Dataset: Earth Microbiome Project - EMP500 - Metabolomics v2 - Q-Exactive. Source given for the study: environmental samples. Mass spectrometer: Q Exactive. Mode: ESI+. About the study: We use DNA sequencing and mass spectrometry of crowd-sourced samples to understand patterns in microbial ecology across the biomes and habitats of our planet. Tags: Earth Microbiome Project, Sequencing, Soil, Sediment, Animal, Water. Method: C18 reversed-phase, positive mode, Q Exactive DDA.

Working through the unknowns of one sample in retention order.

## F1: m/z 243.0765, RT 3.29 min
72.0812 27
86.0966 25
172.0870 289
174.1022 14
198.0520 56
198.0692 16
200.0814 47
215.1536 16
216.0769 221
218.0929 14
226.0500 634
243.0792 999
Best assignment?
Mass differences fit NH3 to 226.0500.

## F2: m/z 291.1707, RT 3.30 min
55.0547 229 C4H7+
72.0812 28
83.0857 609 C6H11+
86.0967 20
95.0857 25
124.0757 23
126.0914 999 C7H12NO+
138.0911 66 C8H12NO+
166.0863 389 C9H12NO2+
255.2108 26
291.1711 193 C16H23N2O3+ precursor
Best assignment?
Tentative composition C16H23N2O3+.

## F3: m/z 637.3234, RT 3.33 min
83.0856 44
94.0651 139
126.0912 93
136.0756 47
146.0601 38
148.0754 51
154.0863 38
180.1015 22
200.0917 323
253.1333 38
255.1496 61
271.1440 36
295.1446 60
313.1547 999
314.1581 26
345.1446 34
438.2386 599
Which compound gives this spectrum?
Tentative formulas, best first: C34H45N4O8+, score 0.14. By mass alone: 126.0912 C7H12NO+, 94.0651 C6H8N+.

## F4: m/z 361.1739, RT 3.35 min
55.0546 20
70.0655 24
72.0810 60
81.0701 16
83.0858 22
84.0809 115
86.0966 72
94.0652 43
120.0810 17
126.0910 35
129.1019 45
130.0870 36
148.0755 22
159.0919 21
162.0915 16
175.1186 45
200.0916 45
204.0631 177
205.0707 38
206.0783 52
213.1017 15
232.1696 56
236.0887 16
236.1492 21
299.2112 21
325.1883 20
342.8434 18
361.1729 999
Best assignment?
By mass alone: 159.0919 C10H11N2+, 129.1019 C6H13N2O+, 126.0910 C7H12NO+, 120.0810 C8H10N+, 94.0652 C6H8N+, 86.0966 C5H12N+, 84.0809 C5H10N+, 83.0858 C6H11+, 81.0701 C6H9+, 72.0810 C4H10N+, 70.0655 C4H8N+, 55.0546 C4H7+. Often a marker: 86.0966 (leucine or isoleucine immonium), 84.0809 (lysine or pipecolate immonium); isomers are possible.

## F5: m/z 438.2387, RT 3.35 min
55.0548 40
83.0857 104 C6H11+
86.0963 25
126.0914 107 C7H12NO+
134.0599 23
146.0603 38
148.0755 47 C9H10NO+
180.1014 60 C10H14NO2+
207.1126 22
253.1332 59 C16H17N2O+
271.1444 31
295.1440 63 C18H19N2O2+
313.1546 999 C18H21N2O3+
314.1615 35
438.2394 287 C25H32N3O4+ precursor
Which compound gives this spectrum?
Tentative composition C25H32N3O4+.

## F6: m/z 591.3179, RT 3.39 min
94.0651 190 C6H8N+
120.0808 37
136.0757 53 C8H10NO+
140.0704 40
148.0757 852 C9H10NO+
154.0862 92 C8H12NO2+
200.0917 999 C9H14NO4+
243.1492 187 C15H19N2O+
244.1570 80
245.1648 215 C15H21N2O+
257.1649 101 C16H21N2O+
350.2221 21
392.2336 176 C24H30N3O2+
Annotation?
Likely formula C33H42N4O6 ([M+H]+, ion C33H43N4O6+). Likely class: Tetrapyrroles and derivatives.

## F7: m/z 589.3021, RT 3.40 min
70.0654 25
86.0965 25
94.0652 212 C6H8N+
120.0806 30
124.0760 28
136.0757 65 C8H10NO+
140.0705 37
148.0757 999 C9H10NO+
152.0708 29
154.0863 129 C8H12NO2+
170.0812 139 C8H12NO3+
182.0809 27
198.0760 543 C9H12NO4+
200.0918 750 C9H14NO4+
239.1177 34
241.1343 67 C15H17N2O+
243.1493 352 C15H19N2O+
245.1642 34
255.1491 334 C16H19N2O+
256.1553 33
257.1278 24
257.1648 255 C16H21N2O+
285.1229 38
299.1386 104 C17H19N2O3+
301.1553 43 C17H21N2O3+
345.1446 876 C18H21N2O5+
390.2175 207 C24H28N3O2+
589.3029 28 C33H41N4O6+ precursor
Which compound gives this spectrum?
[M+H]+ of C33H40N4O6; a weak lead is C=CC1=C(C)C(=O)NC1Cc1[nH]c(Cc2[nH]c3c(c2C)C(=O)CC3=C2NC(C(=O)O)C(C)C2CCC(=O)O)c(CC)c1C or something close to it. Likely class: Tetrapyrroles and derivatives.
Ranked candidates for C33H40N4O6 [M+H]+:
- C=CC1=C(C)C(=O)NC1Cc1[nH]c(Cc2[nH]c3c(c2C)C(=O)CC3=C2NC(C(=O)O)C(C)C2CCC(=O)O)c(CC)c1C: 0.22
- C=CC1=C(C)C(=O)NC1Cc1[nH]c(Cc2[nH]c3c(c2C)C(=O)CC3=C2NC(CC(=O)O)C(C)C2CC(=O)O)c(CC)c1C: 0.04
- other: 0.74

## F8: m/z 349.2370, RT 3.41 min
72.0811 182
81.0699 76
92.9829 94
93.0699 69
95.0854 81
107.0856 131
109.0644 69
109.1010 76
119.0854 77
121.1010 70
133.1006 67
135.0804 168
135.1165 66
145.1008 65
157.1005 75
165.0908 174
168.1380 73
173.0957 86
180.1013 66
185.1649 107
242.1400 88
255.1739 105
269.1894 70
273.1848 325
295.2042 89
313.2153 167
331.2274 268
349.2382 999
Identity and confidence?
Mass differences fit H2O to 331.2274, 2 H2O to 313.2153, 3 H2O to 295.2042. By mass alone: 173.0957 C12H13O+, 168.1380 C10H18NO+, 145.1008 C11H13+, 135.1165 C10H15+, 135.0804 C9H11O+, 121.1010 C9H13+, 119.0854 C9H11+, 109.1010 C8H13+, 109.0644 C7H9O+, 107.0856 C8H11+, 95.0854 C7H11+, 93.0699 C7H9+, 81.0699 C6H9+, 72.0811 C4H10N+.

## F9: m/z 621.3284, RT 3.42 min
70.0654 73 C4H8N+
86.0965 136 C5H12N+
94.0651 196 C6H8N+
136.0755 87 C8H10NO+
148.0754 263 C9H10NO+
154.0861 115 C8H12NO2+
198.0765 75 C9H12NO4+
200.0916 319 C9H14NO4+
227.1540 102 C15H19N2+
241.1334 140 C15H17N2O+
243.1479 82
253.1338 125 C16H17N2O+
254.1391 79 C13H20NO4+
255.1491 926 C16H19N2O+
256.1564 305 C16H20N2O+•
257.1625 69
287.1749 241 C17H23N2O2+
288.1833 353 C17H24N2O2+•
289.1361 104
299.1388 100 C17H19N2O3+
345.1444 317 C18H21N2O5+
389.2090 68
390.2174 579 C24H28N3O2+
393.2444 76
421.2363 64
422.2444 971 C25H32N3O3+
589.3004 71 C33H41N4O6+
621.3276 999 C34H45N4O7+ precursor
Best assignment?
Tentative composition C34H45N4O7+. The call may need more than this one scan.

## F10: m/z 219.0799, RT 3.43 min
58.9955 43 C2H3S+
70.0654 269 C4H8N+
76.0218 434 C2H6NS+
86.0965 36
116.0706 999 C5H10NO2+
156.0477 323 C7H10NOS+
202.0531 211 C8H12NO3S+
219.0798 105 C8H15N2O3S+ precursor
Annotation?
[M+H]+ of C8H14N2O3S; probably Cysteinyl-Proline, NC(CS)C(=O)N1CCCC1C(=O)O or a near isomer. Likely class: Carboxylic acids and derivatives.
Ranked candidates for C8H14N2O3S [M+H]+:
- Cysteinyl-Proline, NC(CS)C(=O)N1CCCC1C(=O)O: 0.72
- other: 0.28

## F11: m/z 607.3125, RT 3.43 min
86.0967 57 C5H12N+
94.0651 271 C6H8N+
120.0808 49 C8H10N+
134.0964 83 C9H12N+
136.0758 83 C8H10NO+
140.0705 62 C7H10NO2+
148.0757 820 C9H10NO+
154.0863 146 C8H12NO2+
170.0811 109 C8H12NO3+
198.0760 558 C9H12NO4+
200.0916 999 C9H14NO4+
241.1329 56 C15H17N2O+
243.1489 165 C15H19N2O+
245.1653 66 C15H21N2O+
255.1500 103 C16H19N2O+
257.1649 291 C16H21N2O+
258.1490 180 C16H20NO2+
261.1591 69 C15H21N2O2+
269.1645 147 C17H21N2O+
273.1596 57 C16H21N2O2+
285.1246 52
299.1385 115 C17H19N2O3+
301.1546 51 C17H21N2O3+
331.1294 48 C17H19N2O5+
345.1446 974 C18H21N2O5+
390.2161 74
391.2000 58
408.2248 67
Annotation?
[M+H]+ of C33H42N4O7; a weak lead is C=CC1=C(C)C(Cc2[nH]c(Cc3[nH]c(C=C4NC(=O)C(C)C4CC)c(C)c3CC(O)C(=O)O)c(CCC(=O)O)c2C)NC1=O or something close to it. Likely class: Tetrapyrroles and derivatives.

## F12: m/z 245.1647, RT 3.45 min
70.0654 37 C4H8N+
86.0965 154 C5H12N+
106.0652 26 C7H8N+
108.0808 70 C7H10N+
120.0809 103 C8H10N+
121.0886 308 C8H11N+•
122.0964 305 C8H12N+
124.0757 127 C7H10NO+
131.0855 41 C10H11+
136.0757 72 C8H10NO+
143.0856 50 C11H11+
145.1012 38 C11H13+
157.1016 47 C12H13+
183.1167 34 C14H15+
185.1329 140 C14H17+
188.1301 28
188.1437 41 C13H18N+
189.1388 43 C12H17N2+
199.1478 32
200.1431 88 C14H18N+
215.1174 40 C13H15N2O+
216.1257 84 C13H16N2O+•
217.1712 76
227.1434 41
228.0556 114
228.1379 46 C15H18NO+
243.1496 108
245.1661 999 C15H21N2O+ precursor
What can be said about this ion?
Composition C15H21N2O+; not identified further. A better scan would help confirm this.

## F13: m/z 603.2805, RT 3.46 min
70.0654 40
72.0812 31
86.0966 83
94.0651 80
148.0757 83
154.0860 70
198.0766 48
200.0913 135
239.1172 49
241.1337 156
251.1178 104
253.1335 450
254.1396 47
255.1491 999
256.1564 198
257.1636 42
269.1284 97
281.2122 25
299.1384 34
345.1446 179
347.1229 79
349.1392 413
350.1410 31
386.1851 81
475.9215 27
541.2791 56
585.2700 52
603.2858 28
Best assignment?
By mass alone: 154.0860 C8H12NO2+, 94.0651 C6H8N+, 86.0966 C5H12N+.

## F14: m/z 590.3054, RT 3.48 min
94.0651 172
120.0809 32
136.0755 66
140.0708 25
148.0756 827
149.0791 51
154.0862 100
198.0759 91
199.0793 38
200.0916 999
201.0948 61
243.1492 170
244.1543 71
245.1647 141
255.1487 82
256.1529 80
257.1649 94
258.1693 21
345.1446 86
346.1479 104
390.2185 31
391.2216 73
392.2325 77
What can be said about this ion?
Likely formula C33H40N4O6 ([M+H]+, ion C33H41N4O6+). Likely class: Tetrapyrroles and derivatives. The selected precursor is its M+1 isotope peak.

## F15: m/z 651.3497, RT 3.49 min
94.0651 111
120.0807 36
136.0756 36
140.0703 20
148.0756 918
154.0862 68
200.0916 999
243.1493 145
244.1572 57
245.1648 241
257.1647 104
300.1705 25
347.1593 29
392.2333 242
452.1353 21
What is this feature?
By mass alone: 154.0862 C8H12NO2+, 94.0651 C6H8N+.

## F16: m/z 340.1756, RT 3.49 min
55.0548 130 C4H7+
72.0811 28
83.0857 369 C6H11+
126.0914 999 C7H12NO+
212.1282 45 C11H18NO3+
340.1762 159 C17H26NO6+ precursor
What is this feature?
Tentative composition C17H26NO6+.

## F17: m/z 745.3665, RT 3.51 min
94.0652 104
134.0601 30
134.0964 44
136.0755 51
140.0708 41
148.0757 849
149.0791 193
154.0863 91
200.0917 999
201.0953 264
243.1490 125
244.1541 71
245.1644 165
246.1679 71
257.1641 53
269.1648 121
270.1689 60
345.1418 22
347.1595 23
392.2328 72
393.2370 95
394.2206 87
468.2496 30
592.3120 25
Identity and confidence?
By mass alone: 154.0863 C8H12NO2+, 136.0755 C8H10NO+, 94.0652 C6H8N+.

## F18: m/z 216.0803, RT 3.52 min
88.0394 23
96.0682 118
100.0216 24
112.0214 34
114.0372 80 C5H8NS+
127.0325 26
128.0403 404
129.0481 254 C5H9N2S+
139.0325 51 C6H7N2S+
141.0480 999 C6H9N2S+
158.0271 22
167.0274 68 C7H7N2OS+
170.0744 75 C7H12N3S+
185.0379 461 C7H9N2O2S+
216.0804 423 C8H14N3O2S+ precursor
What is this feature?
[M+H]+ of C8H13N3O2S; best candidate, uncertain: Ovothiol B, CNC(Cc1c(S)ncn1C)C(=O)O. Likely class: Carboxylic acids and derivatives.
Ranked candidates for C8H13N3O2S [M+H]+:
- Ovothiol B, CNC(Cc1c(S)ncn1C)C(=O)O: 0.56
- other: 0.44

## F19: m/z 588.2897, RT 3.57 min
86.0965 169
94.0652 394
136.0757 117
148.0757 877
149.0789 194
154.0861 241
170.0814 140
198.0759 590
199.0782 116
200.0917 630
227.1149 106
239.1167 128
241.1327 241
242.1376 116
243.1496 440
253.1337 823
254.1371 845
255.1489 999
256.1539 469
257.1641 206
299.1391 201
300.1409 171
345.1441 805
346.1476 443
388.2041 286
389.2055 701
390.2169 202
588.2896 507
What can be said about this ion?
Tentative composition C33H39N4O6+. The selected precursor is its M+1 isotope peak.
